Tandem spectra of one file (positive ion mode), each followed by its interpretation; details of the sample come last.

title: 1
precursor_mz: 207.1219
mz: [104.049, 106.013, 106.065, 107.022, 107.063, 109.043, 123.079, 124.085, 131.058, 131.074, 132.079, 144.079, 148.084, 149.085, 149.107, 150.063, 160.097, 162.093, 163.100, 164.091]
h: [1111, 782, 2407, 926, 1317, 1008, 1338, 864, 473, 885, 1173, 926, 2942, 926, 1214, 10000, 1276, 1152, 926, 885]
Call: By mass alone: 160.097 C7H14NO3+, 149.107 C9H13N2+, 104.049 C7H6N+. No confident formula. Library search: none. tR 10.8 min.

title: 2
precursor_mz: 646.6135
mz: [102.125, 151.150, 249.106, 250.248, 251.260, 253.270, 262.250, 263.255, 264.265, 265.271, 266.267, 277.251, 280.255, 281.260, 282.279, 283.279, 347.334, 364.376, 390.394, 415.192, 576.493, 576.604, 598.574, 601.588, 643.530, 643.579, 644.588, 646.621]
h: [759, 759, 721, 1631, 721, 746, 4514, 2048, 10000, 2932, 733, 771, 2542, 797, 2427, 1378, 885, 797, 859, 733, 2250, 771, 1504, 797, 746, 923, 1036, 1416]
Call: Tentative composition C42H80NO3+. A better scan would help confirm this. Some main peaks are unassigned, so the spectrum may be mixed. tR 11.0 min.

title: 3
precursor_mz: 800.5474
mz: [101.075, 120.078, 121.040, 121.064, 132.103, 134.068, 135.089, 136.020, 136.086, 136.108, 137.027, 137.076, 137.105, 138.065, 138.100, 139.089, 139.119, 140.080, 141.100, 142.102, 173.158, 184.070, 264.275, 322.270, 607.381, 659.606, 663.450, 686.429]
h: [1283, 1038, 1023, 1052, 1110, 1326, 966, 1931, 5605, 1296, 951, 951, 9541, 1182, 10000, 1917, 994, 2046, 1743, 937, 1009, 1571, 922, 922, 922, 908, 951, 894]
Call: Tentative composition C42H79N3O9P+. Another ion of the same compound would help confirm this. Some main peaks are unassigned, so the spectrum may be mixed. tR 11.5 min.

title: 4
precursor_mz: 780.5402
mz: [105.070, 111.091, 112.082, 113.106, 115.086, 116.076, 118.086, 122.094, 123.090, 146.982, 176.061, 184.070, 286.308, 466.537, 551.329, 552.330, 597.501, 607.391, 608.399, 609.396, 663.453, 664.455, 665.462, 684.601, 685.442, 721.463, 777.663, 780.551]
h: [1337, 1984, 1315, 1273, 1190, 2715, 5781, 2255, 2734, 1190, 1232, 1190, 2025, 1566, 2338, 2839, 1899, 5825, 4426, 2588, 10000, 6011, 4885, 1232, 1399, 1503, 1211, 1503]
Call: By mass alone: 118.086 C5H12NO2+, 115.086 C5H11N2O+, 105.070 C8H9+. No confident formula. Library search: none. tR 11.4 min.

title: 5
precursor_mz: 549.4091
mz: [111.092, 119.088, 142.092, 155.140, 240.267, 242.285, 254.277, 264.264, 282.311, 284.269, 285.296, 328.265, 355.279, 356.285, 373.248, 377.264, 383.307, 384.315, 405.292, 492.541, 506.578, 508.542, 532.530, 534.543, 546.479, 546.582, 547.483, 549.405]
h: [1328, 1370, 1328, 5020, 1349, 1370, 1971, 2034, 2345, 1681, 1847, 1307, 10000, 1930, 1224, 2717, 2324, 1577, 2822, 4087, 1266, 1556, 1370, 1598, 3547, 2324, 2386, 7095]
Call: By mass alone: 111.092 C6H11N2+. No confident formula. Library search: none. tR 10.9 min.

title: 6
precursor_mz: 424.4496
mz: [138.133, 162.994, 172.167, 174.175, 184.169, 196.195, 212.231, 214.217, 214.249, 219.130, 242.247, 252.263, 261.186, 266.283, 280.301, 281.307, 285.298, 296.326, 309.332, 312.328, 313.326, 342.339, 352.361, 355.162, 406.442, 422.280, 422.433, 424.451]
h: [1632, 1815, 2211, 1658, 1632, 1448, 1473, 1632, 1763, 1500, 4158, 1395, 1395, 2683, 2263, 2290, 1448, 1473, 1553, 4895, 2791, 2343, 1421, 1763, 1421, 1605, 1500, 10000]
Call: Tentative composition C28H58NO+. Some main peaks are unassigned, so the spectrum may be mixed. tR 11.1 min.

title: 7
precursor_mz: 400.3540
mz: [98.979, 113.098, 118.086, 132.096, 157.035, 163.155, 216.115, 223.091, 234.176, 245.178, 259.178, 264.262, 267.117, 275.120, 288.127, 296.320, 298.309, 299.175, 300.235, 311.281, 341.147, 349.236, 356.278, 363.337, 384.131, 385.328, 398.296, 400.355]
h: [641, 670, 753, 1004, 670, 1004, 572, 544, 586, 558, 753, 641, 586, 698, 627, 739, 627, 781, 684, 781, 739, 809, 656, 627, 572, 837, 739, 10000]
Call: Tentative composition C27H46NO+. A better scan would help confirm this. tR 10.9 min.

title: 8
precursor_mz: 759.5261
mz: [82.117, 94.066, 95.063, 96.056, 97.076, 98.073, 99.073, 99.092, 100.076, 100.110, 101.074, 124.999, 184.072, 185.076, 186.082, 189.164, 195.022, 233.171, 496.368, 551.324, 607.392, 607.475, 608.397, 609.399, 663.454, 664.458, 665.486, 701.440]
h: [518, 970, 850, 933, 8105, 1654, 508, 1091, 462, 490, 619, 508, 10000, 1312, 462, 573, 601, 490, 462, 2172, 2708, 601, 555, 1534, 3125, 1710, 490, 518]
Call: Probably PC 32:4;O, C40H72NO9P, as [M+NH4]+. (p = 0.74). tR 11.4 min.
Assigned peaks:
  m/z 97.076 C5H9N2+
  m/z 99.092 C5H11N2+
  m/z 189.164 C14H21+
  m/z 607.392 C31H60O9P+
  m/z 664.458 C37H65N2O6P+•

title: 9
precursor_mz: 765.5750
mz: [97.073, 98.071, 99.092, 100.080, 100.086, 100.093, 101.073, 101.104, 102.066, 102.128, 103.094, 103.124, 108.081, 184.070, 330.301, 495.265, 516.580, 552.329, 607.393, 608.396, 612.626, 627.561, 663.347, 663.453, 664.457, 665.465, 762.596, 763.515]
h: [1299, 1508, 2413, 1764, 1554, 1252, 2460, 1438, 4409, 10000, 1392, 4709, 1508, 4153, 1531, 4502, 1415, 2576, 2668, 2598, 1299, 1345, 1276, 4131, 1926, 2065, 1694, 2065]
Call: By mass alone: 108.081 C7H10N+, 102.128 C6H16N+, 99.092 C5H11N2+. No confident formula. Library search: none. tR 11.5 min.

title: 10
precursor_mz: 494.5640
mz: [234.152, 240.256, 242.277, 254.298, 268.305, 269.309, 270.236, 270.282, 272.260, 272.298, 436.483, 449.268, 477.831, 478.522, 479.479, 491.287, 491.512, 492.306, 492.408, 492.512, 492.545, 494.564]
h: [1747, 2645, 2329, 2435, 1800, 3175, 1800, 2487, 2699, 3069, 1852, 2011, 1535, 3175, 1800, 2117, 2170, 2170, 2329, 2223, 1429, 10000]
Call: Tentative composition C34H72N+. tR 11.4 min.

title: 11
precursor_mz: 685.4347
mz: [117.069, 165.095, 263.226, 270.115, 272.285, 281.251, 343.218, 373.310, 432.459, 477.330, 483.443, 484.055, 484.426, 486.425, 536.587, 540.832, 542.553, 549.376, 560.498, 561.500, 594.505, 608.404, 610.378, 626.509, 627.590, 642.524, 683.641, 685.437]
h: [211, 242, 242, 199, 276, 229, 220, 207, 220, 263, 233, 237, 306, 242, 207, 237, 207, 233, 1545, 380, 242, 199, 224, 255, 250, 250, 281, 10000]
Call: Tentative composition C42H63NaO4P+. Another ion of the same compound would help confirm this. tR 11.3 min.

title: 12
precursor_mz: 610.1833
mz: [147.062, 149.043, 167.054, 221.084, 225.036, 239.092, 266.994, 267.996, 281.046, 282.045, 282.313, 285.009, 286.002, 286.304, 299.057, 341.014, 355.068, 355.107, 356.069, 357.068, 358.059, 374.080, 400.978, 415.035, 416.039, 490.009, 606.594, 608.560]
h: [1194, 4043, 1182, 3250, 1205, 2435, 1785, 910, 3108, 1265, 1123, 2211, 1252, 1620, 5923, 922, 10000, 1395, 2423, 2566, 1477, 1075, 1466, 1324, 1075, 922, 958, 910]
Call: Likely siloxane background ion. A better scan would help confirm this. (p = 0.90). tR 11.2 min.

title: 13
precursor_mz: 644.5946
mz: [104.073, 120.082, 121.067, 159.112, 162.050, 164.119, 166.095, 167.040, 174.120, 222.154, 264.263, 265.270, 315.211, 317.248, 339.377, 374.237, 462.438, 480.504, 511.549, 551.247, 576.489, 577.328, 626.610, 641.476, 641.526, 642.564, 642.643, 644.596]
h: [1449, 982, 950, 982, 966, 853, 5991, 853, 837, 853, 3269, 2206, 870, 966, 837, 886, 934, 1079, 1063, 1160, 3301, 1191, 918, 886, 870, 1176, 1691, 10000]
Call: Tentative composition C40H79NNaO3+. Another ion of the same compound would help confirm this. tR 10.8 min.

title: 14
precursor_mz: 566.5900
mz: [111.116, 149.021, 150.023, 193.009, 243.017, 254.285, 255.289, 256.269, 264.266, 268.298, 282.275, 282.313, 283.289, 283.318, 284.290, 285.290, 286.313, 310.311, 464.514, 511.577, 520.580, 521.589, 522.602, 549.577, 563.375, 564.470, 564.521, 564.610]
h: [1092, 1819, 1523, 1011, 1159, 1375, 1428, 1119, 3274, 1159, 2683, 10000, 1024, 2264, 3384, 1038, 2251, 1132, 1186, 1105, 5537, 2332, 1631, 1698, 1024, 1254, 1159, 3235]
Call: Losses from the precursor: CO2 to 522.602. By mass alone: 111.116 C8H15+. No confident formula. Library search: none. tR 11.1 min.

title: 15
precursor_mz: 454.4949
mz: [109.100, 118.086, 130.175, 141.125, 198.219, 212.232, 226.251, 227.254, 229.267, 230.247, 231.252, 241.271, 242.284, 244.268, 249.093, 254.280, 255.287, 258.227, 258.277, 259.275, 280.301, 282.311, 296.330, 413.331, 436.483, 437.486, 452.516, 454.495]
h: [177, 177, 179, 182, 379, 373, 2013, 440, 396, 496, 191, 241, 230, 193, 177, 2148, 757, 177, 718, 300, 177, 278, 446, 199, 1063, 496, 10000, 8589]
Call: Tentative composition C30H64NO+. A better scan would help confirm this. tR 11.1 min.

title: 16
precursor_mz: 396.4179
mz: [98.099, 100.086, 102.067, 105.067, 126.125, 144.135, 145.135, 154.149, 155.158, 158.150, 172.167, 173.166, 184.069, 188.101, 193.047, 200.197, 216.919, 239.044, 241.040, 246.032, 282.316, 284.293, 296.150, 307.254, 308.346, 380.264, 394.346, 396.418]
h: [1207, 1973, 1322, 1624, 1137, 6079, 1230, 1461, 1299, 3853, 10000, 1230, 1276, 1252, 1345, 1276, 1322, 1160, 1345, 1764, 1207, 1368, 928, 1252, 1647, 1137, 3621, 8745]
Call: Tentative composition C26H54NO+. Some main peaks are unassigned, so the spectrum may be mixed. tR 11.2 min.

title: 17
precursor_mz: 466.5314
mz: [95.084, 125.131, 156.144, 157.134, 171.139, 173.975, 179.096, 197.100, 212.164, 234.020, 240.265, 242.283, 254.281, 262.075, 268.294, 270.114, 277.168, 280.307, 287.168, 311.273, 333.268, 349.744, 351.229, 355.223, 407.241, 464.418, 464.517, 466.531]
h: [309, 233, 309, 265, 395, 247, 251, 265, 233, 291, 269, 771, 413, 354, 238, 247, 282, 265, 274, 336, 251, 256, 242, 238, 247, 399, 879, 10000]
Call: Tentative composition C32H68N+. tR 10.8 min.

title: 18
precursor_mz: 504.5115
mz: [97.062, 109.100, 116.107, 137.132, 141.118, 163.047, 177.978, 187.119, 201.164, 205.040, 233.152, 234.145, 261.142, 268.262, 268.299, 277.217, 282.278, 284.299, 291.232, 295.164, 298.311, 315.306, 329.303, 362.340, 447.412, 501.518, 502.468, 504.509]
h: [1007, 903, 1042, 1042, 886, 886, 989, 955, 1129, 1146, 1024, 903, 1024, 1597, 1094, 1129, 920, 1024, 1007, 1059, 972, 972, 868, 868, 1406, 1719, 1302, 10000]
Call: Tentative composition C32H67NNaO+. Another ion of the same compound would help confirm this. tR 11.1 min.

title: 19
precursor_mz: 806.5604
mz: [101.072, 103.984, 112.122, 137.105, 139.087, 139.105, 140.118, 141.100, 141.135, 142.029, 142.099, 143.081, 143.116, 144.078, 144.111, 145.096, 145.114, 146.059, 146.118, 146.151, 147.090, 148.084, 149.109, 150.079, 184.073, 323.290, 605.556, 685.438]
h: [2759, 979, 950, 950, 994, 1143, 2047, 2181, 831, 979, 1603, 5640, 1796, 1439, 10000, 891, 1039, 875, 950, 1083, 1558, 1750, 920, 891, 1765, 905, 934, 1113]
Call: Tentative composition C46H81NO8P+. A better scan would help confirm this. Some main peaks are unassigned, so the spectrum may be mixed. tR 11.4 min.

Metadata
Species: Homo sapiens
MS platform: maXis
Clinical group: cystic fibrosis
Material: cystic fibrosis sputum
Treatment: culture in medium at set pH
Dose: pH 6.5
Dataset: WinCF pH Experiment Dec 2015
Tags: Cystic Fibrosis
